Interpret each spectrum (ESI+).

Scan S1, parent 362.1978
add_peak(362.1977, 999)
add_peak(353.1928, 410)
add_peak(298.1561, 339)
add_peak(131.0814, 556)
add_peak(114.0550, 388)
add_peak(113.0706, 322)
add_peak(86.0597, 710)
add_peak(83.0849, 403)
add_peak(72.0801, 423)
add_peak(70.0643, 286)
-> Low-mass fragments fit 131.0814 C5H11N2O2+, 114.0550 C5H8NO2+, 113.0706 C5H9N2O+, 86.0597 C4H8NO+. RT 1.7 min.

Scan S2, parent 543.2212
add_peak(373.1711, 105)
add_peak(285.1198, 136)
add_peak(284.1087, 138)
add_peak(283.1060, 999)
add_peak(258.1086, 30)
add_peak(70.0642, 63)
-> Best ion formula, uncertain: C28H32N4NaO6+. (p = 0.69). RT 2.0 min.

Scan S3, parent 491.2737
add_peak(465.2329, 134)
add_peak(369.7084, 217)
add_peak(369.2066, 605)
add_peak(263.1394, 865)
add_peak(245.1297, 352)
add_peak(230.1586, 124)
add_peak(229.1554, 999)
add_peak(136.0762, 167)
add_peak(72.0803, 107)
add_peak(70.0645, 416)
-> Low-mass fragments fit 136.0762 C8H10NO+. Commonly read as 136.0762 (tyrosine immonium), though other structures fit. RT 3.5 min.

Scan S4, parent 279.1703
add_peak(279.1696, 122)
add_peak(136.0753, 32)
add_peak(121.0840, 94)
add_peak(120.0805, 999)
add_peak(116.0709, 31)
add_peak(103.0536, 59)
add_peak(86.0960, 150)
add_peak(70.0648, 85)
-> Peaks explained: 103.0536 C8H7+, 86.0960 C5H12N+, 70.0648 C4H8N+. [M+H]+ of C15H22N2O3; a weak lead is H-Phe-Leu-OH, CC(C)CC(NC(=O)C(N)Cc1ccccc1)C(=O)O or something close to it. Likely class: Carboxylic acids and derivatives. (p = 0.54). RT 4.0 min.

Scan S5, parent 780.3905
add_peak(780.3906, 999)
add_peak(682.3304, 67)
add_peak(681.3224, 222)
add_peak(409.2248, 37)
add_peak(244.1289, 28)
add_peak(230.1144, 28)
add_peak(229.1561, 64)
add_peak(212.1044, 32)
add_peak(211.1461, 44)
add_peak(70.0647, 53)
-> Best ion formula, uncertain: C37H55N7NaO10+. This ion alone may not settle the call. (p = 0.65). RT 5.6 min.

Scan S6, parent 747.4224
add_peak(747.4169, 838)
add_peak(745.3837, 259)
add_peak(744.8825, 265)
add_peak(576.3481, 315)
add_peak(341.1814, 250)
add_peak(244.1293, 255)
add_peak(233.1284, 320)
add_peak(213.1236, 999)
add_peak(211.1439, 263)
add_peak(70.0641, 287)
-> No confident match or formula. RT 6.2 min.

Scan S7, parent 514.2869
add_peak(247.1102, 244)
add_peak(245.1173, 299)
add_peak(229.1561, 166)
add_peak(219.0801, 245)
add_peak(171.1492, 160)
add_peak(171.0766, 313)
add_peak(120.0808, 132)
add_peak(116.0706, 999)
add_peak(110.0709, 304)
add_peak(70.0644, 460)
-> Low-mass fragments fit 171.1492 C9H19N2O+, 171.0766 C7H11N2O3+, 116.0706 C5H10NO2+, 110.0709 C5H8N3+. Commonly read as 110.0709 (histidine immonium), though other structures fit. RT 6.8 min.

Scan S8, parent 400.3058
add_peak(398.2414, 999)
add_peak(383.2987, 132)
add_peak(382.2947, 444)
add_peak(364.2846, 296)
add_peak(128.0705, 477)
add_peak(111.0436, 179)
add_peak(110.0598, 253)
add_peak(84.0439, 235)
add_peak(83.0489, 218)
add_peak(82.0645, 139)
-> Mass differences fit H2O to 382.2947, 2 H2O to 364.2846. Low-mass fragments fit 128.0705 C6H10NO2+, 111.0436 C6H7O2+, 110.0598 C6H8NO+, 84.0439 C4H6NO+, 83.0489 C5H7O+. Commonly read as 84.0439 (glutamate or glutamine fragment), though other structures fit. RT 9.8 min.

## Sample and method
Species: Burkholderia
MS platform: impact
Time: 24 h
Strain: Burkholderia dolosa AU0645
Medium: LB
Extract: solid-phase extraction
Dataset: Burkholderia trimethoprim LB
MassIVE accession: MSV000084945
